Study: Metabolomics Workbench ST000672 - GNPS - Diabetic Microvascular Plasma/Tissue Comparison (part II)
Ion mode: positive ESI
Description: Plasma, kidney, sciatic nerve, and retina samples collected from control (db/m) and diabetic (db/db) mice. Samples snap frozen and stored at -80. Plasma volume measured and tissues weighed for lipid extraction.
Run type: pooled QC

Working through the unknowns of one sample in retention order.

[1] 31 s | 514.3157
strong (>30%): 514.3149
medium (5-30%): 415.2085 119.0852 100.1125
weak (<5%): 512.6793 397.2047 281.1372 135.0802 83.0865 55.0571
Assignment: Small ions: 119.0852 C9H11+, 100.1125 C6H14N+, 83.0865 C6H11+. No formula scored well. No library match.

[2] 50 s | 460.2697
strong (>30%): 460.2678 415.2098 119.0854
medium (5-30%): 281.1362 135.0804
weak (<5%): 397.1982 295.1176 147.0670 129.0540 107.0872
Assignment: Ion formula probably C26H38NO6+.
Peak assignments: m/z 460.2678 C26H38NO6+ precursor; m/z 415.2098 C24H31O6+ (C2H7N lost); m/z 135.0804 C9H11O+; m/z 119.0854 C9H11+

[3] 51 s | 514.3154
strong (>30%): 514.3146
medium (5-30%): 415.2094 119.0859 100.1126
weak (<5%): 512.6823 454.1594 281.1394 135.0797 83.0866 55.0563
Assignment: Small ions: 119.0859 C9H11+, 100.1126 C6H14N+, 83.0866 C6H11+. Tentative formulas, best first: C30H44NO6+ (score 0.49, explains 80%). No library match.

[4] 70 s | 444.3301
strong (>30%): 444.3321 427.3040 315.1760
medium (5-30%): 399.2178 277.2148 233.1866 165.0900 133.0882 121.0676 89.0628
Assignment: [M+NH4]+ of C24H42O6, probably CC(C)(C)CC(C)(C)c1ccc(OCCOCCOCCOCCOCCO)cc1. A better scan would help confirm this.
Peak assignments: m/z 444.3321 C24H46NO6+ precursor; m/z 427.3040 C24H43O6+ (NH3 lost)
Chance of each structure for C24H42O6 [M+NH4]+: 0.72 CC(C)(C)CC(C)(C)c1ccc(OCCOCCOCCOCCOCCO)cc1; 0.28 none of these

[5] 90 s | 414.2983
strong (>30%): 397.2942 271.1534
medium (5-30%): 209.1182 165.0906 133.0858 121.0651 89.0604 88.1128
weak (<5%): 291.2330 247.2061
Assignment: Small ions: 89.0604 C4H9O2+, 88.1128 C5H14N+. Tentative formulas, best first: C19H45NO6P+ (score 0.20, explains 90%). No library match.

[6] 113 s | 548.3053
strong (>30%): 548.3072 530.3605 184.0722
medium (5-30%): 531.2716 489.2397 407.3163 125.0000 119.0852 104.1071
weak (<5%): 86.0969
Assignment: Small ions: 119.0852 C9H11+, 104.1071 C5H14NO+. No formula scored well. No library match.

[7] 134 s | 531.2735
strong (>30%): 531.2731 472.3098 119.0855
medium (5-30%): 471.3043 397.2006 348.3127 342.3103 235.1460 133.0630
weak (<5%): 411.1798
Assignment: Ion formula probably C33H39O6+. This ion alone may not settle the call.

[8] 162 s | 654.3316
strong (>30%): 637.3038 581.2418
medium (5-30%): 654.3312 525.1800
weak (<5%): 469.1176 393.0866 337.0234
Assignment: Ion formula probably C33H54NO8P2+.
Peak assignments: m/z 654.3312 C33H54NO8P2+ precursor; m/z 637.3038 C33H51O8P2+ (NH3 lost); m/z 581.2418 C29H43O8P2+ (C4H11N lost); m/z 525.1800 C25H35O8P2+ (C8H19N lost)
Chance of each structure for C33H50O8P2 [M+NH4]+: 0.38 CC(C)(C)c1ccc(OP2(=O)OCC3(CO2)COP(=O)(Oc2ccc(C(C)(C)C)cc2C(C)(C)C)OC3)c(C(C)(C)C)c1; 0.62 none of these

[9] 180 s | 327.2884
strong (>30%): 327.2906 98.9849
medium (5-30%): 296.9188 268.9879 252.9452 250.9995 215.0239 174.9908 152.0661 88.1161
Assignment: Ion formula probably C20H39O3+. A better scan would help confirm this.

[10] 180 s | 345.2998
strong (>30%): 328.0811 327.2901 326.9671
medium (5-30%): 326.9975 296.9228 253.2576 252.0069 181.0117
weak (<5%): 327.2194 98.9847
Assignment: The ion is C20H41O4+. Some main peaks are unassigned, so the spectrum may be mixed.

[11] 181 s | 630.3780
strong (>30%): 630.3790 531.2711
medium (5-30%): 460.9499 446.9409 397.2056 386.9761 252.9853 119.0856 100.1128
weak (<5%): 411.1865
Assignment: Small ions: 119.0856 C9H11+, 100.1128 C6H14N+. No formula scored well. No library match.

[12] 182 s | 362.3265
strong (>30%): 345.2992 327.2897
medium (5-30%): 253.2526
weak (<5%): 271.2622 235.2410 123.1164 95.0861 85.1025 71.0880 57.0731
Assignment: Likely the lipid MG 17:0 (C20H40O4, [M+NH4]+).
Peak assignments: m/z 345.2992 C20H41O4+ (NH3 lost); m/z 327.2897 C20H39O3+ (H2O + NH3 lost); m/z 271.2622 C17H35O2+ (C3H9NO2 lost); m/z 253.2526 C17H33O+ (C3H11NO3 lost); m/z 95.0861 C7H11+

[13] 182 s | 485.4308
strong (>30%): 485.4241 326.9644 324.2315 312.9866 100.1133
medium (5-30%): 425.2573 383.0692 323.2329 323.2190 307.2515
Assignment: Small ions: 100.1133 C6H14N+. No formula scored well. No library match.

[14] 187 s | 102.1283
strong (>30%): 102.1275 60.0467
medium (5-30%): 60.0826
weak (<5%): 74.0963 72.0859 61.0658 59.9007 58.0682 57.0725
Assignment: Ion formula probably C6H16N+.

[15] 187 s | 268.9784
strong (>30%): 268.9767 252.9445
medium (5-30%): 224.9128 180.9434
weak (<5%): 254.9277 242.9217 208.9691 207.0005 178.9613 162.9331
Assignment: Likely inorganic or metal-containing ion.

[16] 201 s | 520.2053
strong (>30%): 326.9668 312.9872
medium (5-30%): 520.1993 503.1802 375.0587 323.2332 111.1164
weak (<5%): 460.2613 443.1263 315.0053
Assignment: Neutral losses: NH3 to 503.1802. Small ions: 111.1164 C8H15+. No formula scored well. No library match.

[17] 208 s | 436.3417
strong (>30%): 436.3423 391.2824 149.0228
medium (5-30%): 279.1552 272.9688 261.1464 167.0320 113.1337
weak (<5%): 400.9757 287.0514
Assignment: Ion C26H46NO4+, likely [M+NH4]+ of C26H42O4; structure open. A better scan would help confirm this.
Peak assignments: m/z 436.3423 C26H46NO4+ precursor; m/z 391.2824 C24H39O4+ (C2H7N lost); m/z 149.0228 C8H5O3+; m/z 113.1337 C8H17+

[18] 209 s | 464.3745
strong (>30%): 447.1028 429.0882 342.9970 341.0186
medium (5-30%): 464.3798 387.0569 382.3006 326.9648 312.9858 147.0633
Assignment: Likely siloxane background ion.

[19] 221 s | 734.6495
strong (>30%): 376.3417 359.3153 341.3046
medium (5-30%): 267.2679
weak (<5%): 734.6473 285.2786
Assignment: A weak lead: MG 18:0, C21H42O4, [2M+NH4]+. This ion alone may not settle the call.
Peak assignments: m/z 734.6473 C42H88NO8+ precursor; m/z 376.3417 C21H46NO4+; m/z 359.3153 C21H43O4+; m/z 341.3046 C21H41O3+; m/z 267.2679 C18H35O+

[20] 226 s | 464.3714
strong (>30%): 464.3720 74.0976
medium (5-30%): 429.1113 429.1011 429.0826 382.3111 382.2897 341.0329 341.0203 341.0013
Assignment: Ion formula probably C28H50NO4+. A better scan would help confirm this.

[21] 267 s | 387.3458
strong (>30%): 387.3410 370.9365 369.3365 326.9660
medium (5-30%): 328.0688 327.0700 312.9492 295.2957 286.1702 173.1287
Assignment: Ion C23H47O4+, likely [M+H]+ of C23H46O4; structure open.

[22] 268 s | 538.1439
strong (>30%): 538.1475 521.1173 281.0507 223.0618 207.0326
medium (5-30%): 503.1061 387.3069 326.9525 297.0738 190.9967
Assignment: Likely siloxane background ion.

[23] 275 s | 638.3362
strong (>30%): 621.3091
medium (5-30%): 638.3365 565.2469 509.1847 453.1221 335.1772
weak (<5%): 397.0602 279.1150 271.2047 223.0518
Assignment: Ion formula probably C33H54NO7P2+.
Peak assignments: m/z 638.3365 C33H54NO7P2+ precursor; m/z 621.3091 C33H51O7P2+ (NH3 lost); m/z 565.2469 C29H43O7P2+ (C4H11N lost); m/z 509.1847 C25H35O7P2+ (C8H19N lost); m/z 453.1221 C21H27O7P2+ (C12H27N lost); m/z 279.1150 C15H20O3P+; m/z 223.0518 C11H12O3P+
Chance of each structure for C33H50O7P2 [M+NH4]+: 0.39 CC(C)(C)c1ccc(OP2OCC3(CO2)COP(=O)(Oc2ccc(C(C)(C)C)cc2C(C)(C)C)OC3)c(C(C)(C)C)c1; 0.61 none of these

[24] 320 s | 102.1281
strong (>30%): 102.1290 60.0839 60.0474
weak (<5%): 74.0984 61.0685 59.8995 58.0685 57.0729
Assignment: Ion formula probably C6H16N+.

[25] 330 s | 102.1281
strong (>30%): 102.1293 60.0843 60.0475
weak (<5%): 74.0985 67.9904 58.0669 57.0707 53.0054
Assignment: Ion formula probably C6H16N+.

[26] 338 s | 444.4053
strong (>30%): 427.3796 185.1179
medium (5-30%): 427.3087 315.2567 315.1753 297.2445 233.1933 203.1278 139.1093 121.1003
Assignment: Ion C26H54NO4+, likely [M+NH4]+ of C26H50O4; structure open. Likely class: Fatty Acyls. A better scan would help confirm this.
Peak assignments: m/z 427.3796 C26H51O4+ (NH3 lost); m/z 203.1278 C10H19O4+; m/z 185.1179 C10H17O3+; m/z 121.1003 C9H13+
Chance of each structure for C26H50O4 [M+NH4]+: 0.30 Dioctyl sebacate, CCCCCCCCOC(=O)CCCCCCCCC(=O)OCCCCCCCC; 0.06 bis(6-methylheptyl) decanedioate, CC(C)CCCCCOC(=O)CCCCCCCCC(=O)OCCCCCC(C)C; 0.64 none of these

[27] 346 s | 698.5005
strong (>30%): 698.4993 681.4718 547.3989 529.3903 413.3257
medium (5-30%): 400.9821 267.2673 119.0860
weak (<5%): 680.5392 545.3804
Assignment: Ion formula probably C42H68NO7+.
Peak assignments: m/z 698.4993 C42H68NO7+ precursor; m/z 681.4718 C42H65O7+ (NH3 lost); m/z 547.3989 C33H55O6+ (C9H13NO lost); m/z 529.3903 C33H53O5+ (C9H15NO2 lost); m/z 413.3257 C24H45O5+; m/z 267.2673 C18H35O+; m/z 119.0860 C9H11+
Chance of each structure for C42H64O7 [M+NH4]+: 0.23 CCCCCCCCCCCCCCCCCC(=O)OCC(O)C1OC(c2ccc(C)c(C)c2)OC2COC(c3ccc(C)c(C)c3)OC21; 0.77 none of these

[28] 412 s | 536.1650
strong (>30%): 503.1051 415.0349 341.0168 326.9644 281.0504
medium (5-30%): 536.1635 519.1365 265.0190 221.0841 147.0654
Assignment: Likely siloxane background ion.

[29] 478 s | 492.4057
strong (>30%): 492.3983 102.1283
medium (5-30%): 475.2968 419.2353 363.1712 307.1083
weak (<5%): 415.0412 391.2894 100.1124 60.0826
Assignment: Small ions: 102.1283 C6H16N+. Tentative formulas, best first: C30H54NO4+ (score 0.14, explains 39%). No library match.

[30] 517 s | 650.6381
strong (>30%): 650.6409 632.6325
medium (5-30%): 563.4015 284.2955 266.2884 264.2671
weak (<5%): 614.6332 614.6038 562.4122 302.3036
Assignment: Ion formula probably C42H82NO3+. What was isolated is the M+2 isotope of that ion.

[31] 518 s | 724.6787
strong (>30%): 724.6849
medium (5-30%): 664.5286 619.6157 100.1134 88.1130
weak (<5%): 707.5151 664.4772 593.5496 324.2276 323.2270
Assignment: Small ions: 100.1134 C6H14N+, 88.1130 C5H14N+. No formula scored well. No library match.

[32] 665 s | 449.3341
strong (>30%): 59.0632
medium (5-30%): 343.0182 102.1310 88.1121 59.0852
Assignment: Small ions: 88.1121 C5H14N+, 59.0852 C4H11+. No formula scored well. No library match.

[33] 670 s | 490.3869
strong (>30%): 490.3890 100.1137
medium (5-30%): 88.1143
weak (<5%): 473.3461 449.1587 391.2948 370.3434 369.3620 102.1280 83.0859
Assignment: Small ions: 102.1280 C6H16N+, 83.0859 C6H11+. No formula scored well. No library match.

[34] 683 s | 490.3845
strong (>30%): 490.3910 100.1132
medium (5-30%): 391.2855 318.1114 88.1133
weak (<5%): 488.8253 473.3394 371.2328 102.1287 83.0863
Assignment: Ion C30H52NO4+, likely [M+H]+ of C30H51NO4; structure open.
Peak assignments: m/z 490.3910 C30H52NO4+ precursor; m/z 391.2855 C24H39O4+ (C6H13N lost); m/z 100.1132 C6H14N+; m/z 88.1133 C5H14N+; m/z 83.0863 C6H11+
